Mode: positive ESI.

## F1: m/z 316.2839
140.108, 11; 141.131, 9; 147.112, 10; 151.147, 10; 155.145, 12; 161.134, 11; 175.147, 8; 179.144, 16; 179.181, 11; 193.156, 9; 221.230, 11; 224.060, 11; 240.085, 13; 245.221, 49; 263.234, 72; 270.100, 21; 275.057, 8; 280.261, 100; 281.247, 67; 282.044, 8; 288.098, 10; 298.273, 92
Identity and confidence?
Precursor loses H2O to 298.273, H2O + NH3 to 281.247. RT 1092 s.

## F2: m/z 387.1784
105.070, 100 "C8H9+"; 121.064, 17 "C8H9O+"; 121.072, 5; 263.101, 8; 297.096, 14; 387.178, 39 "C22H27O6+ precursor"
Annotation?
Tentatively Cc1ccc(C2OC3COC(c4ccc(C)cc4)OC3C(C(O)CO)O2)cc1 (C22H26O6, [M+H]+). RT 1103 s.
Chance of each structure for C22H26O6 [M+H]+: Cc1ccc(C2OC3COC(c4ccc(C)cc4)OC3C(C(O)CO)O2)cc1 0.60; none of these 0.40

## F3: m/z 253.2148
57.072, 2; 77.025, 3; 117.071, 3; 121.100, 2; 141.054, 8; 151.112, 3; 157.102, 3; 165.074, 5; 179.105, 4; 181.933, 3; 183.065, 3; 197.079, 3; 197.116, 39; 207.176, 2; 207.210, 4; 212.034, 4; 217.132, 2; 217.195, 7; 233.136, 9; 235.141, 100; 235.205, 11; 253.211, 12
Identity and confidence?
Ion formula probably C16H29O2+. A better scan would help confirm this. Some main peaks are unassigned, so the spectrum may be mixed. RT 1108 s.

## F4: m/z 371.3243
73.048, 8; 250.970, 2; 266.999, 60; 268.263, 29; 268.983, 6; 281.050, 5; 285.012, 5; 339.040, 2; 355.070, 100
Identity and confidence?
Reads as siloxane background ion. RT 1115 s.

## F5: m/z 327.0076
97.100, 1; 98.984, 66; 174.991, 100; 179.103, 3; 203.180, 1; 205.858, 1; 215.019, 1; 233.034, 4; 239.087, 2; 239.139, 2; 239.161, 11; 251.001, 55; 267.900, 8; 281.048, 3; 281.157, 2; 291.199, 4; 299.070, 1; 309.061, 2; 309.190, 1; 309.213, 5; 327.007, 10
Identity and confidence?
Ion formula probably C9H19Cl3O4P+. RT 1125 s.
Chance of each structure for C9H18Cl3O4P [M+H]+: Tris(2-chloropropyl) phosphate, CC(Cl)COP(=O)(OCC(C)Cl)OCC(C)Cl 0.38; Tris(1-chloro-2-propyl)phosphate, CC(CCl)OP(=O)(OC(C)CCl)OC(C)CCl 0.17; bis(1-chloropropan-2-yl) 2-chloropropyl phosphate, CC(Cl)COP(=O)(OC(C)CCl)OC(C)CCl 0.06; 1-chloropropan-2-yl bis(2-chloropropyl) phosphate, CC(Cl)COP(=O)(OCC(C)Cl)OC(C)CCl 0.04; Tris(3-chloropropyl) phosphate, O=P(OCCCCl)(OCCCCl)OCCCCl 0.04; none of these 0.31

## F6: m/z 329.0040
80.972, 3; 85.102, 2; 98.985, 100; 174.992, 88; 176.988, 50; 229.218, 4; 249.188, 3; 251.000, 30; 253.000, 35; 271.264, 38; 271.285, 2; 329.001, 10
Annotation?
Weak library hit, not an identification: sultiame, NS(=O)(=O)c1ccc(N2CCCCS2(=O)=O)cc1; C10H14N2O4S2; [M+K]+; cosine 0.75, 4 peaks. Formula candidates: C6H11N4O8P2+, score 0.15. RT 1127 s.

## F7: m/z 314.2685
139.110, 5; 141.091, 13 "C8H13O2+"; 141.127, 19 "C9H17O+"; 149.026, 8; 149.132, 5 "C11H17+"; 150.030, 5; 155.106, 5 "C9H15O2+"; 156.137, 10 "C9H18NO+"; 158.116, 45 "C8H16NO2+"; 172.134, 9 "C9H18NO2+"; 183.137, 6 "C11H19O2+"; 223.078, 5; 233.228, 8 "C17H29+"; 254.868, 17; 258.866, 9; 261.215, 8; 272.877, 7; 272.930, 4; 273.130, 9; 279.232, 58 "C18H31O2+"; 296.255, 100; 314.272, 6 "C18H36NO3+ precursor"
What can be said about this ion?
Ion formula C18H36NO3+; adduct and structure open. RT 1128 s.

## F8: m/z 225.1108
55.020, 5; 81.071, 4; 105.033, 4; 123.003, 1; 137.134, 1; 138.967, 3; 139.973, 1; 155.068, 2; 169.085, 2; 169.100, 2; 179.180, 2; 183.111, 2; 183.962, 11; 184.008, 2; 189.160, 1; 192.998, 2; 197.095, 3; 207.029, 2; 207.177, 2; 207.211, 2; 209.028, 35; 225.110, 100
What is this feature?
Ion formula probably C12H17O4+. This spectrum alone may not be enough to confirm it. RT 1135 s.

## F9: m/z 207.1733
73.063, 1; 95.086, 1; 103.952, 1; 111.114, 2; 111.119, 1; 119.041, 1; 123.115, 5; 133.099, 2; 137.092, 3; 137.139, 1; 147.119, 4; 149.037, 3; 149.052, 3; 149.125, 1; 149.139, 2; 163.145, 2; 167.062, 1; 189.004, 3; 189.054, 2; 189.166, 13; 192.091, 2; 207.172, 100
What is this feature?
Ion formula probably C14H23O+. RT 1163 s.

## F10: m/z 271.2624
57.072, 2; 71.087, 1; 89.058, 1; 109.098, 3; 111.113, 1; 121.098, 1; 133.098, 1; 149.135, 5; 159.017, 2; 183.084, 1; 183.168, 3; 229.201, 5; 229.215, 26 "C14H29O2+"; 247.230, 1; 271.264, 100 "C17H35O2+ precursor"
Identity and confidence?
Ion C17H35O2+, likely [M+H]+ of C17H34O2; structure open. Class: Fatty Acyls. RT 1163 s.
Chance of each structure for C17H34O2 [M+H]+: Isopropyl myristate, CCCCCCCCCCCCCC(=O)OC(C)C 0.36; Propyl tetradecanoate, CCCCCCCCCCCCCC(=O)OCCC 0.03; none of these 0.61

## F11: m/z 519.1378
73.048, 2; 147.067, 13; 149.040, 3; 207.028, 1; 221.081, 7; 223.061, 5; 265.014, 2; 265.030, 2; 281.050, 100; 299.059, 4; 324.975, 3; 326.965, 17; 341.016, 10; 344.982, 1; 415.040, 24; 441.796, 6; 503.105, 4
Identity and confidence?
Reads as siloxane background ion. RT 1163 s.

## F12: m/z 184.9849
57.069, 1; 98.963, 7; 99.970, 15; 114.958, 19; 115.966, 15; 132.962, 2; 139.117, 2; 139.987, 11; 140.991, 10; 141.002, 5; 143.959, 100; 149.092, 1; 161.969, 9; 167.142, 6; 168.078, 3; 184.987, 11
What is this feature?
Reads as inorganic or metal-containing ion. RT 1164 s.

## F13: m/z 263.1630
57.073, 4; 71.084, 3; 85.102, 5 "C6H13+"; 103.058, 4; 113.059, 5 "C6H9O2+"; 121.029, 23 "C7H5O2+"; 123.044, 6 "C7H7O2+"; 125.131, 4; 139.038, 100 "C7H7O3+"; 194.162, 3; 205.067, 8; 205.192, 3; 212.856, 3; 216.932, 3; 219.136, 10 "C14H19O2+"; 220.139, 30; 221.153, 6 "C14H21O2+"; 222.157, 29; 226.868, 3; 245.136, 5; 245.215, 6; 263.159, 10
Best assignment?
Tentatively [(E)-non-5-enyl] 4-hydroxybenzoate, CCCC=CCCCCOC(=O)c1ccc(O)cc1 (C16H22O3, [M+H]+). RT 1164 s.
Chance of each structure for C16H22O3 [M+H]+: [(E)-non-5-enyl] 4-hydroxybenzoate, CCCC=CCCCCOC(=O)c1ccc(O)cc1 0.53; none of these 0.47

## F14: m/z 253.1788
57.075, 4; 109.099, 2; 117.069, 1; 141.053, 16 "C7H9O3+"; 151.116, 1; 157.098, 2; 174.126, 1; 177.015, 1; 179.109, 9; 180.138, 1; 183.059, 1; 193.162, 2; 197.082, 1; 197.117, 100 "C11H17O3+"; 207.176, 2; 211.963, 2; 233.122, 2; 235.144, 3; 235.157, 5; 235.184, 2; 235.218, 2; 253.178, 79 "C15H25O3+ precursor"
Identity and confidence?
Ion C15H25O3+, likely [M+H]+ of C15H24O3; structure open. A better scan would help confirm this. RT 1169 s.

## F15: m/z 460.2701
119.085, 100 "C9H11+"; 135.079, 29 "C9H11O+"; 147.060, 17; 148.072, 4; 208.027, 5; 221.080, 7 "C12H13O4+"; 222.086, 5; 225.048, 6; 281.035, 3; 281.138, 23 "C15H21O5+"; 282.059, 6; 285.020, 3; 296.098, 8; 368.809, 4; 370.126, 7; 397.181, 4; 415.211, 82 "C24H31O6+"; 415.255, 5; 441.790, 8; 441.810, 3; 442.804, 39; 460.274, 10 "C26H38NO6+ precursor"
What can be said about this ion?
Ion formula probably C26H38NO6+. A better scan would help confirm this. RT 1172 s.

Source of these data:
Mass spectrometer: TripleTOF 5600
Sample: run type: blank; method: TripleTOF 5600+ positive, Phenyl-Hexyl nanoLC
Title: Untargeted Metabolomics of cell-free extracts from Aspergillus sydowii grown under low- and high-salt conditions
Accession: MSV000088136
